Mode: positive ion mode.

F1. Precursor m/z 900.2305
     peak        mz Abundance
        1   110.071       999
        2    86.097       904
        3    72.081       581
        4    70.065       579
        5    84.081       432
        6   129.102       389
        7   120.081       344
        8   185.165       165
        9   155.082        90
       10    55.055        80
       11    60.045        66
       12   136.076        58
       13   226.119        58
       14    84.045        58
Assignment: Small ions: 155.082 C7H11N2O2+, 136.076 C8H10NO+, 129.102 C6H13N2O+, 120.081 C8H10N+, 110.071 C5H8N3+, 86.097 C5H12N+, 84.081 C5H10N+, 84.045 C4H6NO+, 72.081 C4H10N+, 70.065 C4H8N+, 60.045 C2H6NO+, 55.055 C4H7+. Commonly read as 120.081 (phenylalanine immonium), 110.071 (histidine immonium), 86.097 (leucine or isoleucine immonium), though other structures fit. RT = 4.4 min

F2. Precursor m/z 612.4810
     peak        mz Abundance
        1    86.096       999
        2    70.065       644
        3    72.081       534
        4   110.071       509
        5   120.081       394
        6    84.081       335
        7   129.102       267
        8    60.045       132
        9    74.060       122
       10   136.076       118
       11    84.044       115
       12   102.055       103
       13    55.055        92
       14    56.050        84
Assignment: Small ions: 136.076 C8H10NO+, 129.102 C6H13N2O+, 120.081 C8H10N+, 110.071 C5H8N3+, 102.055 C4H8NO2+, 86.096 C5H12N+, 84.081 C5H10N+, 84.044 C4H6NO+, 74.060 C3H8NO+, 72.081 C4H10N+, 70.065 C4H8N+, 60.045 C2H6NO+, 56.050 C3H6N+, 55.055 C4H7+. Commonly read as 120.081 (phenylalanine immonium), 110.071 (histidine immonium), 86.096 (leucine or isoleucine immonium), though other structures fit. RT = 4.4 min

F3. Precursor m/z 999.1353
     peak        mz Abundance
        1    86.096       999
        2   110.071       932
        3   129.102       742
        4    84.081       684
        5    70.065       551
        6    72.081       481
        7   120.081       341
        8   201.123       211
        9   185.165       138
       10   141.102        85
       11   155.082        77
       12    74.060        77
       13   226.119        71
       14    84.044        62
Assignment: Small ions: 155.082 C7H11N2O2+, 141.102 C7H13N2O+, 129.102 C6H13N2O+, 120.081 C8H10N+, 110.071 C5H8N3+, 86.096 C5H12N+, 84.081 C5H10N+, 84.044 C4H6NO+, 74.060 C3H8NO+, 72.081 C4H10N+, 70.065 C4H8N+. Commonly read as 120.081 (phenylalanine immonium), 110.071 (histidine immonium), 86.096 (leucine or isoleucine immonium), though other structures fit. RT = 4.4 min
